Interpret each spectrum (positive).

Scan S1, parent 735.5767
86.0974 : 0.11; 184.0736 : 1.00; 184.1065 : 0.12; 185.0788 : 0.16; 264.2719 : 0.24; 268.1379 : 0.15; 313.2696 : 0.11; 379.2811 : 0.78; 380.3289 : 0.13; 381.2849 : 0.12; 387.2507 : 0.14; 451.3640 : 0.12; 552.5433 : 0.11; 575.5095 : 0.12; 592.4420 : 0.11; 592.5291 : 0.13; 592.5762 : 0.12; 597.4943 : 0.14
Small ions: 86.0974 C5H12N+. It comes off at 8.6 min.

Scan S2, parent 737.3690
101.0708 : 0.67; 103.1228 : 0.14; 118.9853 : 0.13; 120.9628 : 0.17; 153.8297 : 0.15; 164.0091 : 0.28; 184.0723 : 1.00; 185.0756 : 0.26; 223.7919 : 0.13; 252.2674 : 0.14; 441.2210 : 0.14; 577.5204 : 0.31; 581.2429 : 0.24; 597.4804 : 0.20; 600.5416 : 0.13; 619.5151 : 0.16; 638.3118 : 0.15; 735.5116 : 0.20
Small ions: 103.1228 C5H15N2+, 101.0708 C4H9N2O+. It comes off at 8.7 min.

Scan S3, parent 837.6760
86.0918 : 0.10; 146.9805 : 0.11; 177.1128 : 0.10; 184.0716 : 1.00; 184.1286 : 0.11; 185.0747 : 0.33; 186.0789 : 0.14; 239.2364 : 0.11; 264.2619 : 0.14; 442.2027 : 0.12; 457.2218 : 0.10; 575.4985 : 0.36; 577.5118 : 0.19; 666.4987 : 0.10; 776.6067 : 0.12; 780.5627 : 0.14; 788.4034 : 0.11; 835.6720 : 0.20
Tentative composition C49H94N2O6P+. This scan alone may not settle the call. It comes off at 8.7 min.

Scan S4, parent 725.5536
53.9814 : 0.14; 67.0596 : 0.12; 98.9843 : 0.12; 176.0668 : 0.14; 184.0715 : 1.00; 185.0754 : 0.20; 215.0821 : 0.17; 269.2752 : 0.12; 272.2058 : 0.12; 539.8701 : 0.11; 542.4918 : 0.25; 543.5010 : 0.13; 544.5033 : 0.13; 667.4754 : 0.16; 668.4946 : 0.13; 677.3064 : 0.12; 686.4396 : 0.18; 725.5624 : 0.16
A weak lead: SM 36:4;O2, C41H77N2O6P, [M+H]+. This scan alone may not settle the call. It comes off at 8.8 min.
Peaks:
725.5624: C41H78N2O6P+ precursor
668.4946: C38H71NO6P+
667.4754: C37H68N2O6P+
542.4918: C36H64NO2+
98.9843: H4O4P+

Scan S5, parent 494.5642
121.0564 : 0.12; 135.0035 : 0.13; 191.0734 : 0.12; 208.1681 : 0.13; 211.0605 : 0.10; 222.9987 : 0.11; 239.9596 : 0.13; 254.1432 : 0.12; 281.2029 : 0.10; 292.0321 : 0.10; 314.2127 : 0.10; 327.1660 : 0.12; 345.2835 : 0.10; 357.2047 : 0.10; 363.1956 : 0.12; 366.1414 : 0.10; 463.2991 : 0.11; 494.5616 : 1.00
Tentative composition C34H72N+. This scan alone may not settle the call. Much of the strong signal is not assigned to this ion. It comes off at 8.8 min.

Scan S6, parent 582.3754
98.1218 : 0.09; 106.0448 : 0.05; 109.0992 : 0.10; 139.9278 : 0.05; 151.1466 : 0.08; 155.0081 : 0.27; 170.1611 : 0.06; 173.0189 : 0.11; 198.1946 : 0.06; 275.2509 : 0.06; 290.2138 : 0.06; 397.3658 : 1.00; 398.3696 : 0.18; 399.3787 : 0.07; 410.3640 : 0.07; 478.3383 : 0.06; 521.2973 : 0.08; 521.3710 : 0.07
Tentative composition C28H57NO9P+. It comes off at 8.8 min.
Peaks:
410.3640: C25H48NO3+
399.3787: C25H51O3+
397.3658: C25H49O3+
173.0189: C3H10O6P+
151.1466: C11H19+

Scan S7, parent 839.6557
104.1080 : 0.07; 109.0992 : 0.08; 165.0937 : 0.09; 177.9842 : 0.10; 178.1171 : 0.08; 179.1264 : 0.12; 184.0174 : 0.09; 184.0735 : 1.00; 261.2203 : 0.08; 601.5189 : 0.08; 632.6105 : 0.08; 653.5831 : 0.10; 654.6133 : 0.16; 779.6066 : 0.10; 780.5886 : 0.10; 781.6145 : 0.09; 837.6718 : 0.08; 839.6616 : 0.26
A weak lead: PC O-40:5, C48H88NO7P, [M+NH4]+. This scan alone may not settle the call. It comes off at 8.9 min.
Peaks:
839.6616: C48H92N2O7P+ precursor
780.5886: C45H83NO7P+
779.6066: C45H84N2O6P+
261.2203: C18H29O+
179.1264: C8H19O4+
104.1080: C5H14NO+

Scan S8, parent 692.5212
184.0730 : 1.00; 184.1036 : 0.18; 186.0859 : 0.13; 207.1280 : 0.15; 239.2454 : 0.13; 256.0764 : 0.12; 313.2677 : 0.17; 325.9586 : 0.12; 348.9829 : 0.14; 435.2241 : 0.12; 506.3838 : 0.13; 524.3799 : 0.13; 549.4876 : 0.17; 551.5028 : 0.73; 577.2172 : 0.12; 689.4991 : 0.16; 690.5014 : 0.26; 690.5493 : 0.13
Ion formula C37H75NO8P+; adduct and structure open. It comes off at 9.0 min.

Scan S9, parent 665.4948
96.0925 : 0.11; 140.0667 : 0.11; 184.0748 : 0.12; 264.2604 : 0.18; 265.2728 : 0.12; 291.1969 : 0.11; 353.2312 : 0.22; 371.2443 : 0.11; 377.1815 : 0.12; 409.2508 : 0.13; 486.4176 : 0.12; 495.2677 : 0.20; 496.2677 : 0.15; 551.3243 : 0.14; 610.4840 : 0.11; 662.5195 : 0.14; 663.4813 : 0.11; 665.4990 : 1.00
Tentative composition C35H71NO8P+. The selected precursor is its M+1 isotope peak. It comes off at 9.4 min.

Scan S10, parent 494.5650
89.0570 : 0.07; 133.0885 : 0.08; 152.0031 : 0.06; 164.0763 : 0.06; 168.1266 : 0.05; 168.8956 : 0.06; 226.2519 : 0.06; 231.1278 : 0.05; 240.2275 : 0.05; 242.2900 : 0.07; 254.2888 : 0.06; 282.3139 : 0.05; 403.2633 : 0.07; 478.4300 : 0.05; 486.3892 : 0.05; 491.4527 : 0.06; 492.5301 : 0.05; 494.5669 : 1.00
Tentative composition C34H72N+. It comes off at 9.4 min.

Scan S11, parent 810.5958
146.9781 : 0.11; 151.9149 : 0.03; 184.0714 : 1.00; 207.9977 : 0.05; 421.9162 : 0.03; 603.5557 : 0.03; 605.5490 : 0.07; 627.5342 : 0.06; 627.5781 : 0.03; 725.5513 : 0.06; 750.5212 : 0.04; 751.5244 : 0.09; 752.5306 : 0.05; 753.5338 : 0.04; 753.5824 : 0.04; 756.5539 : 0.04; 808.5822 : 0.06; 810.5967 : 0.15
Ion C46H85NO8P+, likely [M+H]+ of C46H84NO8P; structure open. It comes off at 9.6 min.
Peaks:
810.5967: C46H85NO8P+ precursor
751.5244: C43H76O8P+
725.5513: C42H78O7P+
627.5342: C41H71O4+
605.5490: C39H73O4+

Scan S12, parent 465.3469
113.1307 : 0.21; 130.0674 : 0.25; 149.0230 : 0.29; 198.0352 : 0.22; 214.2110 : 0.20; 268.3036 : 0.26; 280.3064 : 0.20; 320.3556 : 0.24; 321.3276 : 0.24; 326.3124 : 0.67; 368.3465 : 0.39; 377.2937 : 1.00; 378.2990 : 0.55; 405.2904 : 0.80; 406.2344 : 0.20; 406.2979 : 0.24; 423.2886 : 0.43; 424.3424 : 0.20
Small ions: 113.1307 C8H17+. It comes off at 9.7 min.

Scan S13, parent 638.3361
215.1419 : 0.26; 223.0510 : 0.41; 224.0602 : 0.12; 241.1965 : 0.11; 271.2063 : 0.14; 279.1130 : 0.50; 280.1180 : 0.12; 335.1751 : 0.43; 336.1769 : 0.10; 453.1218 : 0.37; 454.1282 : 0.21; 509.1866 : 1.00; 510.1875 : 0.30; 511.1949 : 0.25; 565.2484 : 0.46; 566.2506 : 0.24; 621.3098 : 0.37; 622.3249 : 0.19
Tentative composition C33H54NO7P2+. It comes off at 9.7 min.
Peaks:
621.3098: C33H51O7P2+
565.2484: C29H43O7P2+
511.1949: C25H37O7P2+
509.1866: C25H35O7P2+
453.1218: C21H27O7P2+
271.2063: C19H27O+
223.0510: C11H12O3P+
215.1419: C15H19O+
Chance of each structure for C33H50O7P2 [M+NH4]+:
0.12 CC(C)(C)c1ccc(OP2OCC3(CO2)COP(=O)(Oc2ccc(C(C)(C)C)cc2C(C)(C)C)OC3)c(C(C)(C)C)c1
0.88 something else

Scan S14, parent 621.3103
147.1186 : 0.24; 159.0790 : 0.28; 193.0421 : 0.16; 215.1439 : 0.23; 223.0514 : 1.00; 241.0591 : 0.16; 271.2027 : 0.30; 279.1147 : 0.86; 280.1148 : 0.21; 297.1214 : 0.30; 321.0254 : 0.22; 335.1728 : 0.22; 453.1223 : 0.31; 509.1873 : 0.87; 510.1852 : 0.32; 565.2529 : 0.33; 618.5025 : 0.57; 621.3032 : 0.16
Tentative composition C33H51O7P2+. It comes off at 9.7 min.
Peaks:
621.3032: C33H51O7P2+ precursor
509.1873: C25H35O7P2+
453.1223: C21H27O7P2+
335.1728: C12H33O6P2+
321.0254: C11H15O7P2+
297.1214: C15H22O4P+
271.2027: C19H27O+
223.0514: C11H12O3P+
215.1439: C15H19O+
159.0790: C11H11O+
Chance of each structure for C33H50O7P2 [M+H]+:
0.10 CC(C)(C)c1ccc(OP2OCC3(CO2)COP(=O)(Oc2ccc(C(C)(C)C)cc2C(C)(C)C)OC3)c(C(C)(C)C)c1
0.05 CC(C)(C)c1ccc(OP2OCC3(CO2)COP(Oc2ccc(C(C)(C)CO)cc2C(C)(C)C)OC3)c(C(C)(C)C)c1 (in silico)
0.04 CC(C)(C)c1ccc(OP2OCC3(CO2)COP(Oc2c(O)cc(C(C)(C)C)cc2C(C)(C)C)OC3)c(C(C)(C)C)c1 (in silico)
0.03 CC(C)(C)c1ccc(OP2OCC3(CO2)COP(Oc2ccc(C(C)(C)C)cc2C(C)(C)CO)OC3)c(C(C)(C)C)c1 (in silico)
0.78 something else

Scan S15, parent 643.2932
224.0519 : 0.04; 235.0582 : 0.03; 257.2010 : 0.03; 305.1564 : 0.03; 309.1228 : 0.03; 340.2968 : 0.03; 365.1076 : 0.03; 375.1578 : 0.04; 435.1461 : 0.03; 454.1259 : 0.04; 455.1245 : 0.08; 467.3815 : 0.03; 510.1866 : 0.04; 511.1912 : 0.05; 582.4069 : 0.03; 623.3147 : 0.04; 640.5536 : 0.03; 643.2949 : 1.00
Tentative composition C33H50NaO7P2+. Another ion of the same compound would help confirm this. It comes off at 9.7 min.

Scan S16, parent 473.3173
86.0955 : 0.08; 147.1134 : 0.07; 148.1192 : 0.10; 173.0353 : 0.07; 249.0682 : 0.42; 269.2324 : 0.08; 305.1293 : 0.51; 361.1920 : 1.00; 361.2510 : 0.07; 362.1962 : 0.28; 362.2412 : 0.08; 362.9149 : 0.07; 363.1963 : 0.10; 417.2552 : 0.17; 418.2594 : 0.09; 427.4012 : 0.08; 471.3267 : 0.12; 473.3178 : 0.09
Ion C29H46O3P+, likely [M+H]+ of C29H45O3P; structure open. It comes off at 9.8 min.
Peaks:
473.3178: C29H46O3P+ precursor
417.2552: C25H38O3P+
361.1920: C21H30O3P+
305.1293: C17H22O3P+
173.0353: C7H10O3P+
Chance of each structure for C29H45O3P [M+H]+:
0.25 CC(C)(C)c1ccc(OP(C)(=O)Oc2ccc(C(C)(C)C)cc2C(C)(C)C)c(C(C)(C)C)c1
0.14 bis(2,4-ditert-butylphenyl) methyl phosphite, COP(Oc1ccc(C(C)(C)C)cc1C(C)(C)C)Oc1ccc(C(C)(C)C)cc1C(C)(C)C
0.11 Cc1cc(C(C)(C)C)c(OP(O)Oc2ccc(C(C)(C)C)cc2C(C)(C)C)c(C(C)(C)C)c1
0.50 something else

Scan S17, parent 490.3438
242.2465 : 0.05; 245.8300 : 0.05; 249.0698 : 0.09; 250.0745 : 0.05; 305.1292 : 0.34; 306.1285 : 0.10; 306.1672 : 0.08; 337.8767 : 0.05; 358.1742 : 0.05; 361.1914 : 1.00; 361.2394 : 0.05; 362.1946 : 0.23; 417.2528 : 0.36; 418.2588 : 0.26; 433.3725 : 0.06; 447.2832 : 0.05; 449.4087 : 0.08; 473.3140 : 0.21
Tentative composition C31H44N3O2+. This scan alone may not settle the call. It comes off at 9.8 min.
Peaks:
473.3140: C31H41N2O2+
417.2528: C27H33N2O2+
361.1914: C23H25N2O2+
305.1292: C19H17N2O2+
242.2465: C15H32NO+

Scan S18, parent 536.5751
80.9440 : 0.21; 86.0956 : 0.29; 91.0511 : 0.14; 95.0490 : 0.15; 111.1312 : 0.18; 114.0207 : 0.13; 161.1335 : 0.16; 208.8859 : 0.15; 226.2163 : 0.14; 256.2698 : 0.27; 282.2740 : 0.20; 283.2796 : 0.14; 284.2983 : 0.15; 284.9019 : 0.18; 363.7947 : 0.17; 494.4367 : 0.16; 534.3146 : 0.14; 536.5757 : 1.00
Tentative composition C36H74NO+. This scan alone may not settle the call. Much of the strong signal is not assigned to this ion. It comes off at 9.9 min.

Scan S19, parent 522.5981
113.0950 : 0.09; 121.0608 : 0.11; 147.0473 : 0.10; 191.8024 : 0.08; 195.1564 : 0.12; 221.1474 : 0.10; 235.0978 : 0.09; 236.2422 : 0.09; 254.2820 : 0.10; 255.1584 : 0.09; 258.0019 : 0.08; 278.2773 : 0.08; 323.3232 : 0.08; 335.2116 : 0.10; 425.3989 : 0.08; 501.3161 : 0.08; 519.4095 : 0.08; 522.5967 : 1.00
Tentative composition C36H76N+. It comes off at 9.9 min.

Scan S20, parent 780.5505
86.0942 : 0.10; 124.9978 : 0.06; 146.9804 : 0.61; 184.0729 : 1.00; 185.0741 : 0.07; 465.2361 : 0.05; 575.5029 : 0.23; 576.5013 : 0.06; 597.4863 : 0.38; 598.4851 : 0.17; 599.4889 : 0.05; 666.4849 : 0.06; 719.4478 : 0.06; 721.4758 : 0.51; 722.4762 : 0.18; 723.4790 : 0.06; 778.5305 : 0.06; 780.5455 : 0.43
Tentative composition C42H80NNaO8P+. It comes off at 10.1 min.
Peaks:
780.5455: C42H80NNaO8P+ precursor
721.4758: C39H71NaO8P+
465.2361: C23H39NaO6P+
146.9804: C2H5NaO4P+

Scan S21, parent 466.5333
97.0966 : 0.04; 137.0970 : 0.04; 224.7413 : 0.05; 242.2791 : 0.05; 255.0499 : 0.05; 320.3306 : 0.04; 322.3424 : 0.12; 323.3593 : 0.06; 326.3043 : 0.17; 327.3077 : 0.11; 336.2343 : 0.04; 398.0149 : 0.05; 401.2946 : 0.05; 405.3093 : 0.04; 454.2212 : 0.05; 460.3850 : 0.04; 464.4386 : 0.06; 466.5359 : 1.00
Tentative composition C32H68N+. This scan alone may not settle the call. It comes off at 10.2 min.

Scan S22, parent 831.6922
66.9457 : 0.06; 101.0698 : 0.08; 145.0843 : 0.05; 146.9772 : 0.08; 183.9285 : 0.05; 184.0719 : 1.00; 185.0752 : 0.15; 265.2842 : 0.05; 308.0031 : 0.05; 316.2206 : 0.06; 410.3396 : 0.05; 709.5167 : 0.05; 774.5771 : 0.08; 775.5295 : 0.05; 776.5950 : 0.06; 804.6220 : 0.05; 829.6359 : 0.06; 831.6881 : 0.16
A weak lead: SM 42:0;O4, C47H97N2O8P, [M+H-H2O]+. It comes off at 10.2 min.
Peaks:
831.6881: C47H96N2O7P+ precursor
145.0843: C7H13O3+
101.0698: C4H9N2O+

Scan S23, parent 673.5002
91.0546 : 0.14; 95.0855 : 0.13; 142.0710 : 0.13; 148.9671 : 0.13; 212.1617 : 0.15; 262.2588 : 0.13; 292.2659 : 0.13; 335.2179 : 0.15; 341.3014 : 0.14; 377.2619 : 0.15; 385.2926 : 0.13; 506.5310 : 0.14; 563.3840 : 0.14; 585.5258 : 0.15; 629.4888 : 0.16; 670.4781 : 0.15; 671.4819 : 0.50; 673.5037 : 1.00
Tentative composition C39H70NaO7+. Another ion of the same compound would help confirm this. It comes off at 10.3 min.

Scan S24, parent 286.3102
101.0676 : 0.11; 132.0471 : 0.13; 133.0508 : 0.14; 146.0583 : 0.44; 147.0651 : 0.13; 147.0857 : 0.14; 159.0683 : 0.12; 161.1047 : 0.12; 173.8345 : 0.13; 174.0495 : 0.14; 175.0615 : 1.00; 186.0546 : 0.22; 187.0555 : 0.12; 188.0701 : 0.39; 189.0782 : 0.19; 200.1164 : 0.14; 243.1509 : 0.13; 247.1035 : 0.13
Tentative composition C18H40NO+. Much of the strong signal is not assigned to this ion. It comes off at 10.3 min.

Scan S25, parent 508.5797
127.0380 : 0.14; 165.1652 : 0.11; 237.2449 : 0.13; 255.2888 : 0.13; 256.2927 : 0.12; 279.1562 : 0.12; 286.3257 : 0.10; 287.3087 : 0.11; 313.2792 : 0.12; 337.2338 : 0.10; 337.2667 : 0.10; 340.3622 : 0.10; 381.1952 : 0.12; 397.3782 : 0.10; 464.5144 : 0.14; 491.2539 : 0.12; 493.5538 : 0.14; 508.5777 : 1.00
Tentative composition C35H74N+. It comes off at 10.3 min.

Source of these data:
Source given for the study: Homo sapiens
Acquired on: maXis
Preparation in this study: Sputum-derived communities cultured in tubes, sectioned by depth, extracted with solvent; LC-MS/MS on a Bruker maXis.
Material: sputum culture section
Data set: 3D WinCF Tubes
Keywords: cystic fibrosis
